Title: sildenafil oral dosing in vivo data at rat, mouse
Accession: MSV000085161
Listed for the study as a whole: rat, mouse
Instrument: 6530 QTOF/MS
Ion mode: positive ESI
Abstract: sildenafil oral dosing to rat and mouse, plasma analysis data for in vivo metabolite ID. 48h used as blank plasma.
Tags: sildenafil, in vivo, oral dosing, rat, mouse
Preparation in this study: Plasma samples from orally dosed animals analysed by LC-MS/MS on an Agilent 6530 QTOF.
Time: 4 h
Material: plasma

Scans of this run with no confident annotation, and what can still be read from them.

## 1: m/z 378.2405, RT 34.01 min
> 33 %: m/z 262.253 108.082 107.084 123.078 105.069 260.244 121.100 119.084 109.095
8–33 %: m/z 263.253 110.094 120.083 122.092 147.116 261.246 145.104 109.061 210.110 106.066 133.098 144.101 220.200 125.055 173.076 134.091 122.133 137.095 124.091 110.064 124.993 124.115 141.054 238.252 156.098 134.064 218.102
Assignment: Best ion formula, uncertain: C18H37NO5P+. This scan alone may not settle the call.

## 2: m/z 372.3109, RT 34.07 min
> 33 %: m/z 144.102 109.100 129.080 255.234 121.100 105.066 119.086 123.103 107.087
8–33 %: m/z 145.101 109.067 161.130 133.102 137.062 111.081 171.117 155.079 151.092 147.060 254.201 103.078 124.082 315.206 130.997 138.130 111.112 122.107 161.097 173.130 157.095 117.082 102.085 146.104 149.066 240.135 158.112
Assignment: Best ion formula, uncertain: C21H42NO4+.

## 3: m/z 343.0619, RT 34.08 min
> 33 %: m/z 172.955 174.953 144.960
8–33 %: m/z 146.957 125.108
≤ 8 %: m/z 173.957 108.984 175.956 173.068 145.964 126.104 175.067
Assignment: Reads as inorganic or metal-containing ion. Estimated probability 0.80.

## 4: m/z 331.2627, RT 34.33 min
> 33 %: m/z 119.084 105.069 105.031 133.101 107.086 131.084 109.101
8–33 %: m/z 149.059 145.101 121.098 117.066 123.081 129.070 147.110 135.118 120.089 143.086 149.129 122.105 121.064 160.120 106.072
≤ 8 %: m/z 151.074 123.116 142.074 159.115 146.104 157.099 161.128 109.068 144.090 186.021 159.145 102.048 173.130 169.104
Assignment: Best ion formula, uncertain: C22H35O2+.

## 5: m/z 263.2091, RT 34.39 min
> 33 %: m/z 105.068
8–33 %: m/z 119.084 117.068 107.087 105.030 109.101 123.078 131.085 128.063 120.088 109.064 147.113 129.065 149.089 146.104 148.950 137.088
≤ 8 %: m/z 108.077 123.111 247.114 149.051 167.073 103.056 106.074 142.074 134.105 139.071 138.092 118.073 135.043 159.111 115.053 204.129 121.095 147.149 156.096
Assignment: Fragments with one fitting formula: 147.113 C6H15N2O2+, 109.101 C8H13+. No formula scored well. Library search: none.

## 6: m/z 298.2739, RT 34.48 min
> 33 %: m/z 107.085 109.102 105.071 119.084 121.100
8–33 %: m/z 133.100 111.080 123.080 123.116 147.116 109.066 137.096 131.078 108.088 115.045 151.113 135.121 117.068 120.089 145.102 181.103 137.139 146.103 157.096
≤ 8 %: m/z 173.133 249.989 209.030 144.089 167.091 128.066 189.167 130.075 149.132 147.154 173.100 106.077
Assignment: Best ion formula, uncertain: C18H36NO2+. Estimated probability 0.51.
Fragment ions: 149.132: C11H17+; 147.116: C11H15+; 145.102: C11H13+; 137.096: C9H13O+; 133.100: C10H13+; 123.116: C9H15+; 121.100: C9H13+; 111.080: C7H11O+; 109.102: C8H13+; 109.066: C7H9O+; 107.085: C8H11+; 105.071: C8H9+

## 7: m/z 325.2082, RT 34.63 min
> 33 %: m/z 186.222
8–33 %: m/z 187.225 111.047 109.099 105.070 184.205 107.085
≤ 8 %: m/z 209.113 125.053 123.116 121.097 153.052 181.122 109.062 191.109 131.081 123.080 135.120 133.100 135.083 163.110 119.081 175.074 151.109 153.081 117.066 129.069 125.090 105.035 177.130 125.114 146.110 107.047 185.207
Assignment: Fragments with one fitting formula: 121.097 C4H13N2O2+, 105.070 C8H9+. No formula scored well. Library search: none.

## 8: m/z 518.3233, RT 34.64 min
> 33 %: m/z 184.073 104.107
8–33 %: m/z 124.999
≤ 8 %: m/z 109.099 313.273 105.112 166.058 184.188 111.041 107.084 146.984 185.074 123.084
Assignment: Ion C26H49NO7P+, likely [M+H]+ of C26H48NO7P; structure open. Class: Glycerophospholipids. Estimated probability 0.86.
Fragment ions: 184.073: C5H15NO4P+; 124.999: C2H6O4P+; 104.107: C5H14NO+

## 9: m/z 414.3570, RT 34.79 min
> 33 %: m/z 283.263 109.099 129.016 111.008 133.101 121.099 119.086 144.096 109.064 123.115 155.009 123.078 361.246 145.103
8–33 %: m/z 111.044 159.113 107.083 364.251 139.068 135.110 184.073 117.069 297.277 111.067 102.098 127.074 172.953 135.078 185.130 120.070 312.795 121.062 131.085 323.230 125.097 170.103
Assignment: Fragments with one fitting formula: 159.113 C7H15N2O2+, 133.101 C10H13+, 125.097 C8H13O+, 119.086 C9H11+, 111.008 C5H3O3+. No formula scored well. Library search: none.

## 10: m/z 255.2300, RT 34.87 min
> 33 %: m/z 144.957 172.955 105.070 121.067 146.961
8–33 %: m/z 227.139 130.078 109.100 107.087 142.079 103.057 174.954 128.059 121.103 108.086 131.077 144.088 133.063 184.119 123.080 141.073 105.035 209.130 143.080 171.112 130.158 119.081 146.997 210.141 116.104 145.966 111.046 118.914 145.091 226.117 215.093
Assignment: No formula scored well. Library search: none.

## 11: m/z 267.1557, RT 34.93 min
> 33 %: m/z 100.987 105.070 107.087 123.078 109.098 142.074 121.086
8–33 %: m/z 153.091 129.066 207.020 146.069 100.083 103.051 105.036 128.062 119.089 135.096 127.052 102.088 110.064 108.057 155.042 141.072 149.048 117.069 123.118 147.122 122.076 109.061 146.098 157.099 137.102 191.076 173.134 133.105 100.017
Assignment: Fragments with one fitting formula: 121.086 C5H13O3+. No formula scored well. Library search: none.

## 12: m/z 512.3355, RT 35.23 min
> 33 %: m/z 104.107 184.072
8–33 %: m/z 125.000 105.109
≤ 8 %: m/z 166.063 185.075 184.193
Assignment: Tentatively the lipid LPC 16:0;O (C24H50NO8P, [M+H]+). Estimated probability 0.97.
Fragment ions: 184.072: C9H12O4+•; 166.063: C5H13NO3P+; 125.000: C2H6O4P+; 104.107: C5H14NO+

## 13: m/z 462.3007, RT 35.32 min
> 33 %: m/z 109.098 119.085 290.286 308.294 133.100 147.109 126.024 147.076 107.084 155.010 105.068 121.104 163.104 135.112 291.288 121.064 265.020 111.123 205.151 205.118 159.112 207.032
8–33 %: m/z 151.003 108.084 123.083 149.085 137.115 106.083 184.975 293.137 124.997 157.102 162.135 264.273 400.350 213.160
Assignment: Fragments with one fitting formula: 147.076 C5H11N2O3+, 121.064 C8H9O+, 119.085 C9H11+. No formula scored well. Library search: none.

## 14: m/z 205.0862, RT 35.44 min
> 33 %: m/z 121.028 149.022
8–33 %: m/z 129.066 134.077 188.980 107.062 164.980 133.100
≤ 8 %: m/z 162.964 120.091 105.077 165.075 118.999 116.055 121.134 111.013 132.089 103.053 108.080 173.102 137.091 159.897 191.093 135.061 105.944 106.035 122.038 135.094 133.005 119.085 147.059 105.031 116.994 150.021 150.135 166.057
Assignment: Best ion formula, uncertain: C12H13O3+. Estimated probability 0.64.
Fragment ions: 121.028: C7H5O2+ loss of C5H8O; 103.053: C8H7+

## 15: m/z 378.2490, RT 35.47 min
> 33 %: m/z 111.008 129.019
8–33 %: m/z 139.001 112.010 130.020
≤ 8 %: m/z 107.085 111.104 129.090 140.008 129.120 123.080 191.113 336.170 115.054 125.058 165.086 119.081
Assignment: Fragments with one fitting formula: 129.019 C5H5O4+, 111.008 C5H3O3+. No formula scored well. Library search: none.

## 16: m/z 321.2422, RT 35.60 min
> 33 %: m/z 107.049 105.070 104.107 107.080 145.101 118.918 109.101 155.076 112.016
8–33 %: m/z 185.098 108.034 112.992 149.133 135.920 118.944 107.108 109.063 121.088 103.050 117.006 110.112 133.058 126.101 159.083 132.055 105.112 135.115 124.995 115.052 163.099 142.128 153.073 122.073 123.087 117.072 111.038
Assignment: Best ion formula, uncertain: C20H33O3+. Some main peaks are unassigned, so the spectrum may be mixed.
